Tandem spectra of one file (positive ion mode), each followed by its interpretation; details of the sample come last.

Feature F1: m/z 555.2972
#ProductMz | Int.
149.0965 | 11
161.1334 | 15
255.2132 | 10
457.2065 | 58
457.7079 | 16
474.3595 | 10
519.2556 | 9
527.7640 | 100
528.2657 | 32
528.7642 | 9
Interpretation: Small ions: 161.1334 C12H17+. No confident formula. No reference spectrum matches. Retention 257 s.

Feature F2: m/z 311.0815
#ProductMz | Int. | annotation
92.0502 | 9 | C6H6N+ (*c1ccc(N)cc1)
108.0450 | 40 | C6H6NO+
154.0620 | 12 | C6H8N3O2+ (*Nc1cc(OC)nc(OC)n1)
155.0689 | 7 | 
156.0120 | 34 | C6H6NO2S+ (*S(=O)(=O)c1ccc(N)cc1)
156.0774 | 100 | C6H10N3O2+ (*Nc1cc(OC)nc(OC)n1)
173.0591 | 8 | 
218.0238 | 8 | C6H8N3O4S+ (*S(=O)(=O)Nc1cc(OC)nc(OC)n1)
245.1038 | 10 | C12H13N4O2+
311.0815 | 16 | C12H15N4O4S+ (precursor)
Interpretation: Likely Sulfadimethoxine, COc1cc(NS(=O)(=O)c2ccc(N)cc2)nc(OC)n1 (C12H14N4O4S, [M+H]+). Class: Benzene and substituted derivatives. Retention 259 s.
Chance of each structure for C12H14N4O4S [M+H]+: Sulfadimethoxine, COc1cc(NS(=O)(=O)c2ccc(N)cc2)nc(OC)n1 79%; sulphamoprine, COc1cc(OC)nc(NS(=O)(=O)c2ccc(N)cc2)n1 9%; Sulfadoxine, COc1ncnc(NS(=O)(=O)c2ccc(N)cc2)c1OC 5%; none of these 7%

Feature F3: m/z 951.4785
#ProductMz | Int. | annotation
139.1133 | 36 | C9H15O+
273.1860 | 14 | C18H25O2+
333.0634 | 73 | C16H13O8+
334.0641 | 21 | 
393.2756 | 15 | 
411.2921 | 34 | C27H39O3+
412.2961 | 13 | 
429.3000 | 100 | C27H41O4+
430.3026 | 32 | 
447.3131 | 16 | C27H43O5+
Interpretation: Ion formula probably C45H75O21+. Class: Steroids and steroid derivatives. Retention 261 s.
Chance of each structure for C45H74O21 [M+H]+: CC(CCC1(O)OC2CC3C4CCC5CC(OC6OC(CO)C(OC7OC(CO)C(O)C(O)C7O)C(O)C6O)C(O)CC5(C)C4CC(=O)C3(C)C2C1C)COC1OC(CO)C(O)C(O)C1O 20%; none of these 80%

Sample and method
Sample origin: Solanum lycopersicum
MS platform: maXis
Study design: Tomato samples from different sources (grocery store, farmer's market, home garden), product types (fresh, canned, sundried) and ripening days were profiled by untargeted LC-MS/MS for a food metabolomics class. The design allows comparison of storage time and product type.
Method: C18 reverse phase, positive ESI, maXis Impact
Time: day 3
Material: tomato fruit
Strain: cherry tomato
Extract: ethanol-water (19:1)
Setting: Grocery Store
Treatment: fresh
Organic: yes
Dataset: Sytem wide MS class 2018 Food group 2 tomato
Keywords: tomato, food, GFOP
